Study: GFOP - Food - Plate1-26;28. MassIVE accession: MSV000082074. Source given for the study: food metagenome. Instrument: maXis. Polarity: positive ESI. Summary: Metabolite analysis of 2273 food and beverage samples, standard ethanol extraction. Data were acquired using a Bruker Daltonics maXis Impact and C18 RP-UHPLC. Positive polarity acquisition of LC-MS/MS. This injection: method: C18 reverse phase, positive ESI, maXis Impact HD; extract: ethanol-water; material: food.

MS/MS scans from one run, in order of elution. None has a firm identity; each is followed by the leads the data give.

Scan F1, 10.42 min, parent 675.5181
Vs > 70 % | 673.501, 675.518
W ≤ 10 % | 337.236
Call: Ion formula probably C39H72NaO7+.

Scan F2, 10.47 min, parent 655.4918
Vs > 70 % | 655.492 [C39H68NaO6+ (precursor)]
W ≤ 10 % | 109.100, 123.118, 135.114, 137.134, 149.130, 243.213, 261.225, 279.235, 301.213 [C18H30NaO2+], 319.222, 320.226, 335.258, 337.274, 338.282, 339.288, 340.299, 353.268, 355.283, 375.251 [C21H36NaO4+], 376.253, 597.485 [C37H66NaO4+ loss of C2H2O2], 615.497, 616.501
Call: Ion formula probably C39H68NaO6+. (p = 0.69)

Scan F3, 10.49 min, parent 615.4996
Vs > 70 % | 615.501 [C39H67O5+ (precursor)]
M 10–30 % | 337.276 [C21H37O3+], 597.493
W ≤ 10 % | 95.086 [C7H11+], 121.100, 131.086 [C10H11+], 133.102 [C10H13+], 135.118 [C10H15+], 137.133 [C10H17+], 145.102 [C11H13+], 149.132 [C11H17+], 163.148 [C12H19+], 175.147, 205.198, 213.149 [C12H21O3+], 215.179 [C16H23+], 261.221 [C18H29O+], 263.240, 275.241, 335.261 [C21H35O3+], 363.175, 371.332 [C26H43O+], 419.241, 489.391, 523.453 [C36H59O2+ loss of C3H8O3], 541.465 [C36H61O3+ loss of C3H6O2], 598.493, 599.499
Call: Ion formula C39H67O5+; adduct and structure open. Class: Glycerolipids. (p = 1.00)

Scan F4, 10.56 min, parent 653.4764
Vs > 70 % | 653.475 [C39H66NaO6+ (precursor)]
W ≤ 10 % | 259.206 [C18H27O+], 277.219, 317.210, 318.215, 319.228 [C20H31O3+], 337.274, 338.280, 339.292 [C21H39O3+], 358.310, 373.235 [C21H34NaO4+], 375.250 [C21H36NaO4+], 384.326, 401.347, 651.515
Call: Ion formula probably C39H66NaO6+. (p = 0.71)

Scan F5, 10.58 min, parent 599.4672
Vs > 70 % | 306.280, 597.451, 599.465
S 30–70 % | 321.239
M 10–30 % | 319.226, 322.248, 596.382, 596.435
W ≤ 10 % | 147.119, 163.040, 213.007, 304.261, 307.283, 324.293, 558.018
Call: Ion formula probably C36H64NaO5+. This scan alone may not settle the call.

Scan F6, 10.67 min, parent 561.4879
Vs > 70 % | 163.039 [C9H7O3+]
M 10–30 % | 95.086 [C7H11+], 109.103, 123.117 [C9H15+], 262.254, 282.283, 310.313
W ≤ 10 % | 81.072, 97.101 [C7H13+], 107.086 [C8H11+], 121.103, 133.088, 135.047, 135.117 [C10H15+], 145.026, 147.119, 149.137, 164.041, 184.171, 261.218, 263.258, 279.232 [C18H31O2+], 280.235, 299.304, 304.265, 327.340
Call: Ion formula probably C36H65O4+. (p = 0.80)

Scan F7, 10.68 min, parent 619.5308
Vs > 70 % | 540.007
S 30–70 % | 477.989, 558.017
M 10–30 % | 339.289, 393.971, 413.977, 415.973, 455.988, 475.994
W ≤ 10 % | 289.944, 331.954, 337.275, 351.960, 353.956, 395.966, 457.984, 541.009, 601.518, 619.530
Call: Ion formula probably C39H71O5+. Some main peaks are unassigned, so the spectrum may be mixed.

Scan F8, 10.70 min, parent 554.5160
Vs > 70 % | 536.503 [C34H66NO3+ loss of H2O]
S 30–70 % | 262.253 [C18H32N+], 280.262, 298.275 [C18H36NO2+], 316.286 [C18H38NO3+], 537.508
M 10–30 % | 256.264 [C16H34NO+], 263.235, 263.259, 282.279 [C18H36NO+], 299.277, 518.491, 519.498, 538.516, 554.516 [C34H68NO4+ (precursor)]
W ≤ 10 % | 95.088, 119.086 [C9H11+], 133.111, 135.114, 147.118, 239.237 [C16H31O+], 268.268, 281.265, 317.289, 536.443, 551.363, 551.634, 552.643
Call: Tentatively the lipid Cer 34:1;O3 (C34H67NO4, [M+H]+). (p = 0.61)

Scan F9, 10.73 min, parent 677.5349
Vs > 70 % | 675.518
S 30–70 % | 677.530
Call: Reads as inorganic or metal-containing ion. (p = 0.80)

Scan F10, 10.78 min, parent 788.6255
Vs > 70 % | 608.564 [C38H74NO4+]
S 30–70 % | 280.264 [C18H34NO+], 609.565, 626.568 [C42H74O3+•]
M 10–30 % | 184.074 [C9H12O4+•], 262.252, 298.276 [C18H36NO2+], 590.553 [C38H72NO3+], 627.573, 785.517, 786.020
W ≤ 10 % | 195.002, 245.223, 263.241, 281.265, 328.324, 370.334 [C22H44NO3+], 400.341 [C23H46NO4+], 572.531, 591.544, 599.507, 600.502, 610.571, 628.576, 767.488, 786.494
Call: Tentatively the lipid HexCer 38:1;O4 (C44H85NO10, [M+H]+). (p = 0.62)

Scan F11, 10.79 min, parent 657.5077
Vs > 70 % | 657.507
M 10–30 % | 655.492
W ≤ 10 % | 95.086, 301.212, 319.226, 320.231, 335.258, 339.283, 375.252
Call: Ion formula C39H70NaO6+; adduct and structure open.

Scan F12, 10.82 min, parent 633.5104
Vs > 70 % | 337.275 [C21H37O3+]
S 30–70 % | 147.117 [C11H15+], 279.233 [C18H31O2+], 353.269 [C21H37O4+], 615.502 [C39H67O5+ loss of H2O]
M 10–30 % | 99.081 [C6H11O+], 163.149 [C12H19+], 165.127 [C11H17O+], 338.279, 354.276, 616.500, 630.485, 631.489
W ≤ 10 % | 95.086 [C7H11+], 109.101 [C8H13+], 119.087 [C9H11+], 121.102 [C9H13+], 123.118 [C9H15+], 135.117 [C10H15+], 137.133 [C10H17+], 149.134 [C11H17+], 153.127 [C10H17O+], 181.158, 243.212 [C18H27+], 261.221 [C18H29O+], 263.237 [C18H31O+], 280.237, 633.504 [C39H69O6+ (precursor)]
Call: C39H69O6+; most likely C39H68O6 as [M+H]+. No structure assigned. Class: Glycerolipids. (p = 0.97)

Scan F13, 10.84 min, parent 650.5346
Vs > 70 % | 337.274 [C21H37O3+]
S 30–70 % | 353.267, 375.250, 615.497 [C39H67O5+ loss of H2O + NH3]
M 10–30 % | 93.070 [C7H9+], 109.101 [C8H13+], 121.102 [C9H13+], 135.116, 243.211 [C18H27+], 261.224, 279.231 [C18H31O2+], 319.228 [C20H31O3+], 335.262 [C24H33N+•], 338.276, 339.286
W ≤ 10 % | 81.072, 95.086 [C7H11+], 107.087, 123.117 [C9H15+], 133.099, 147.118 [C11H15+], 148.122, 161.129, 163.143, 262.227, 263.237 [C18H31O+], 534.530, 616.499
Call: C39H72NO6+; most likely C39H68O6 as [M+NH4]+. No structure assigned. (p = 0.83)

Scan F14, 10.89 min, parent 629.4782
Vs > 70 % | 629.476 [C37H66NaO6+ (precursor)]
S 30–70 % | 337.275 [C21H37O3+]
M 10–30 % | 227.127 [C10H20NaO4+], 277.216, 279.230 [C16H32NaO2+], 317.209 [C18H30NaO3+], 339.290 [C21H39O3+], 353.274, 615.498, 626.517, 627.515
W ≤ 10 % | 95.087, 97.100 [C7H13+], 107.086 [C8H11+], 109.102 [C8H13+], 133.102 [C10H13+], 179.145, 261.215, 278.219, 338.285, 351.254 [C21H35O4+], 373.238, 616.491
Call: Ion formula probably C37H66NaO6+.

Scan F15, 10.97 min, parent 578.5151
Vs > 70 % | 322.274 [C18H37NNaO2+]
S 30–70 % | 282.280 [C18H36NO+]
M 10–30 % | 283.282, 300.290 [C18H38NO2+], 304.264, 323.280, 340.287 [C20H38NO3+]
W ≤ 10 % | 222.185 [C14H24NO+], 224.200, 261.222 [C18H29O+], 279.232 [C18H31O2+], 305.269, 341.292
Call: Tentatively the lipid Cer 34:0;O3 (C34H69NO4, [M+Na]+). Another ion of the same compound would help confirm this. (p = 0.67)

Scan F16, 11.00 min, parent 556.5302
Vs > 70 % | 279.232 [C18H31O2+]
S 30–70 % | 95.086 [C7H11+], 109.101 [C8H13+], 123.117 [C9H15+], 137.131, 264.269 [C18H34N+], 282.279 [C18H36NO+], 300.290 [C18H38NO2+], 538.520 [C34H68NO3+ loss of H2O]
M 10–30 % | 81.071 [C6H9+], 135.117 [C10H15+], 149.132 [C11H17+], 195.137, 209.153, 223.168, 256.262, 261.222 [C18H29O+], 265.254 [C18H33O+], 283.283, 301.293, 318.300 [C18H40NO3+], 520.511 [C34H66NO2+ loss of 2 H2O], 539.525
W ≤ 10 % | 121.099, 133.098, 147.118 [C11H15+], 173.134 [C13H17+], 556.531 [C34H70NO4+ (precursor)]
Call: Tentatively the lipid Cer 34:0;O3 (C34H69NO4, [M+H]+). (p = 0.53)

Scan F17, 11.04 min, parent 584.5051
Vs > 70 % | 306.279 [C20H36NO+]
S 30–70 % | 304.264 [C20H34NO+]
M 10–30 % | 307.283, 324.290 [C20H38NO2+]
W ≤ 10 % | 305.266, 322.275 [C20H36NO2+], 325.294
Call: C38H66NO3+; most likely C38H65NO3 as [M+H]+. No structure assigned. Class: Fatty Acyls. (p = 0.84).
Chance of each structure for C38H65NO3 [M+H]+: CCC=CCC=CCC=CCCCCCCCC(=O)NCCOC(=O)CCCCCCCC=CCC=CCCCCC (in silico), p=0.11; none of these, p=0.89

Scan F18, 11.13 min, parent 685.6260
Vs > 70 % | 386.344 [C26H44NO+]
S 30–70 % | 384.326 [C26H42NO+], 387.347
M 10–30 % | 105.071 [C8H9+], 385.330, 401.353 [C26H45N2O+], 403.368 [C26H47N2O+], 513.257, 667.617 [C44H79N2O2+ loss of H2O], 668.620 [C44H80N2O2+•]
W ≤ 10 % | 117.071, 131.087 [C10H11+], 355.297 [C20H39N2O3+], 367.299 [C26H39O+], 388.347, 402.355, 404.372, 514.261, 569.318, 625.384
Call: Ion formula probably C44H81N2O3+. (p = 0.59).
Chance of each structure for C44H80N2O3 [M+H]+: CCCCCCCCCCCCCCCCCC(=O)NCc1cccc(CNC(=O)CCCCCCCCCCC(O)CCCCCC)c1, p=0.26; none of these, p=0.74

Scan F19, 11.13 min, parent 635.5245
Vs > 70 % | 337.274 [C21H37O3+], 632.493
S 30–70 % | 245.227 [C18H29+], 263.238 [C18H31O+], 355.284 [C21H39O4+], 617.516 [C39H69O5+ loss of H2O], 618.521 [C39H70O5+•], 635.525 [C39H71O6+ (precursor)]
M 10–30 % | 95.086 [C7H11+], 107.086 [C8H11+], 109.101 [C8H13+], 121.102 [C9H13+], 123.117 [C9H15+], 137.133 [C10H17+], 141.127 [C9H17O+], 147.120, 151.149 [C11H19+], 155.145, 161.133 [C12H17+], 189.165 [C14H21+], 264.241, 338.277, 356.290, 599.508 [C39H67O4+ loss of 2 H2O], 633.499
W ≤ 10 % | 119.086 [C9H11+], 175.151, 299.261 [C18H35O3+]
Call: C39H71O6+; most likely C39H70O6 as [M+H]+. No structure assigned. (p = 0.97)
